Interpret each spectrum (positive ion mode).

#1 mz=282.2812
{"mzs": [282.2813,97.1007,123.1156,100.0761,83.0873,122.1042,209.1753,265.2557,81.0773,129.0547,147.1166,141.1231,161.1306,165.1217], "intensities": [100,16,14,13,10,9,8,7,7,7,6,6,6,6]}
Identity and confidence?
Best ion formula, uncertain: C18H36NO+. RT = 388 s

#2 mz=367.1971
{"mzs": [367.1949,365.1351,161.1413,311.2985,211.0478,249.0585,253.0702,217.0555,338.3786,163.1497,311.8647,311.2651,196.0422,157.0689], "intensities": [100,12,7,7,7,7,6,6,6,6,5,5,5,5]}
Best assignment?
Fragments with one fitting formula: 163.1497 C12H19+, 161.1413 C6H17N4O+. RT = 388 s

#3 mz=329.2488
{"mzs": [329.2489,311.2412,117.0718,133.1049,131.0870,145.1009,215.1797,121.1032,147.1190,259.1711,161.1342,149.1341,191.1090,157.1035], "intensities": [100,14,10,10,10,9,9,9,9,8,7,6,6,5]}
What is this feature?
Best ion formula, uncertain: C22H33O2+. Estimated probability 0.82. RT = 389 s.
Annotated peaks: 117.0718 C9H9+; 121.1032 C9H13+; 131.0870 C10H11+ (C12H22O2 lost); 147.1190 C11H15+ (C11H18O2 lost); 149.1341 C11H17+ (C11H16O2 lost); 157.1035 C12H13+ (C10H20O2 lost); 161.1342 C12H17+ (C10H16O2 lost); 191.1090 C12H15O2+ (C10H18 lost); 215.1797 C16H23+ (C6H10O2 lost); 259.1711 C17H23O2+ (C5H10 lost); 311.2412 C22H31O+ (H2O lost); 329.2489 precursor

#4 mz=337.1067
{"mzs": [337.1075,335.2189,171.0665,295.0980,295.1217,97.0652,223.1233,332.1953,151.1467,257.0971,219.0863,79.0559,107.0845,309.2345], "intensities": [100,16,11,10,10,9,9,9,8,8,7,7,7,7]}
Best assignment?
Mass differences fit C2H2O to 295.0980. Fragments with one fitting formula: 79.0559 C6H7+. RT = 393 s

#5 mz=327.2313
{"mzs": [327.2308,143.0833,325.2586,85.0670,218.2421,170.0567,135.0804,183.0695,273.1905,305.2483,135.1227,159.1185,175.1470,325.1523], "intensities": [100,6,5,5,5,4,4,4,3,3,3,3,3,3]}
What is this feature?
The ion is C20H32NaO2+. This ion alone may not settle the call. RT = 396 s

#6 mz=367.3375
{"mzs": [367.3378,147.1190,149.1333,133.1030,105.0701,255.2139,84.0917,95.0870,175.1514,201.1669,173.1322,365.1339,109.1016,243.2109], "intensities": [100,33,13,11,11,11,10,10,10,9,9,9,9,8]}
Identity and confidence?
Best ion formula, uncertain: C27H43+. RT = 399 s

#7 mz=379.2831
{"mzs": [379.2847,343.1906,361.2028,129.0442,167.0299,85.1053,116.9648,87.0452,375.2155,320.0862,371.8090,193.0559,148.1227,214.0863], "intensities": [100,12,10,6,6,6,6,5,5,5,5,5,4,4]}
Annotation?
Best ion formula, uncertain: C21H40NaO4+. This ion alone may not settle the call. RT = 400 s

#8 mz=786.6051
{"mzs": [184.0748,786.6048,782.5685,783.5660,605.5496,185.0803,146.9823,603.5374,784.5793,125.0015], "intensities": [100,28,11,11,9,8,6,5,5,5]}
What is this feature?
The ion is C44H85NO8P+. Likely class: Glycerophospholipids. A better scan would help confirm this. Estimated probability 0.96. RT = 412 s.
Annotated peaks: 125.0015 C2H6O4P+; 184.0748 C5H15NO4P+; 603.5374 C39H71O4+ (C5H14NO4P lost); 786.6048 precursor

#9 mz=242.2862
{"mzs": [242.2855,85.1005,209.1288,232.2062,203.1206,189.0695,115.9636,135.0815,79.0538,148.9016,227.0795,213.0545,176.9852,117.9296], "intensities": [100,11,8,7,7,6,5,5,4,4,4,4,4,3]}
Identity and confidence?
Best ion formula, uncertain: C16H36N+. A better scan would help confirm this. RT = 424 s

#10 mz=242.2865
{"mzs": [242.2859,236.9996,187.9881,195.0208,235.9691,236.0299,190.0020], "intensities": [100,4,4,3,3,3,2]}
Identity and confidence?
Best ion formula, uncertain: C16H36N+. A better scan would help confirm this. RT = 425 s

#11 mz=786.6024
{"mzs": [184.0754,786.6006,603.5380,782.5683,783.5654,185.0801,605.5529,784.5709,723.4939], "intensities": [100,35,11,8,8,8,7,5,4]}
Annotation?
Best ion formula, uncertain: C44H85NO8P+. Estimated probability 0.89. RT = 425 s.
Annotated peaks: 184.0754 C5H15NO4P+; 603.5380 C39H71O4+ (C5H14NO4P lost); 605.5529 C39H73O4+ (C5H12NO4P lost); 786.6006 precursor

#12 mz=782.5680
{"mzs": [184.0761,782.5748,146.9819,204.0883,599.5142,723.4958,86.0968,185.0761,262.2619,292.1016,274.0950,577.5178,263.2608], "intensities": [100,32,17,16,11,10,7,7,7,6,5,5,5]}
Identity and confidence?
Best ion formula, uncertain: C42H82NNaO8P+. Estimated probability 0.66. RT = 431 s.
Annotated peaks: 86.0968 C5H12N+; 146.9819 C2H5NaO4P+; 204.0883 C8H14NO5+; 599.5142 C34H73NaO4P+ (C8H9NO4 lost); 723.4958 C39H73NaO8P+ (C3H9N lost); 782.5748 precursor

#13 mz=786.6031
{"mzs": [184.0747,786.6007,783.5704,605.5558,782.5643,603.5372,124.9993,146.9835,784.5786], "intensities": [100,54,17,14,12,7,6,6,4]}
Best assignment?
The ion is C44H85NO8P+. Likely class: Glycerophospholipids. A better scan would help confirm this. Estimated probability 0.97. RT = 434 s.
Annotated peaks: 184.0747 C5H15NO4P+; 603.5372 C39H71O4+ (C5H14NO4P lost); 605.5558 C39H73O4+ (C5H12NO4P lost); 786.6007 precursor

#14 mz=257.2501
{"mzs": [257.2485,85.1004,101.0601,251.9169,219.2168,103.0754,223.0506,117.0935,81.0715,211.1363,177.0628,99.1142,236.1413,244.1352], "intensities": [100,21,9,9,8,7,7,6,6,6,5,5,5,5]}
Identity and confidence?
Best ion formula, uncertain: C16H33O2+. A better scan would help confirm this. RT = 437 s

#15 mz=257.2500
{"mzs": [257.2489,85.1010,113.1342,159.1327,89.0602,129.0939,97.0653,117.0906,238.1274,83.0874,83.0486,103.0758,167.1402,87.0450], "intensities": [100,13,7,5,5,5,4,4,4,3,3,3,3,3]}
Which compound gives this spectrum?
Best ion formula, uncertain: C16H33O2+. RT = 438 s

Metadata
Sample origin: Mus musculus
MS platform: Bruker impact HD (Q-TOF)
Material: maternal brain
Time: embryonic day 17.5
Dataset: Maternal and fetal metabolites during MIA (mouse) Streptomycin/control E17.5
